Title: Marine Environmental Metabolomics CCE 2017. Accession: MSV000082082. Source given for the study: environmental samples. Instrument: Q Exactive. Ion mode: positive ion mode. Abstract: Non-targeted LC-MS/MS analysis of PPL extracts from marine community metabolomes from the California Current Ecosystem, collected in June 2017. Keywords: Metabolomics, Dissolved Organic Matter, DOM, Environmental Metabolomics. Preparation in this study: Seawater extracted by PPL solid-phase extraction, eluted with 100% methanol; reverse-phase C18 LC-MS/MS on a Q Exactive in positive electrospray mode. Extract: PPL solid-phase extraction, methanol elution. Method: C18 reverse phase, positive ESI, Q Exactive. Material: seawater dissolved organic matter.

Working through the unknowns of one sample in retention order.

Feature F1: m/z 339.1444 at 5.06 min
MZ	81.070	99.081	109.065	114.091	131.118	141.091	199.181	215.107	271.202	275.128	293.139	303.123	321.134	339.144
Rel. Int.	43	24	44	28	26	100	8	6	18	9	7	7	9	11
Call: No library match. No confident formula. Fragments with one fitting formula: 141.091 C8H13O2+, 131.118 C6H15N2O+, 114.091 C6H12NO+, 109.065 C7H9O+, 99.081 C6H11O+, 81.070 C6H9+.

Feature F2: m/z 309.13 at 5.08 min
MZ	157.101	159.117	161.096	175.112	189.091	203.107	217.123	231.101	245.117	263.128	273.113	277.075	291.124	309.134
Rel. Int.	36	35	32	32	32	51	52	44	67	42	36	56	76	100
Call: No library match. No confident formula. Fragments with one fitting formula: 159.117 C12H15+.

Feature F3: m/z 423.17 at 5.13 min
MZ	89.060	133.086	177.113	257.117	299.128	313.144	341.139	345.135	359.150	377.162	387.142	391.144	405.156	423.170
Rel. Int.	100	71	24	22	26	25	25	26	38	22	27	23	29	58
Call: Reads as metal adduct ion. This scan alone may not settle the call. Estimated probability 0.83.
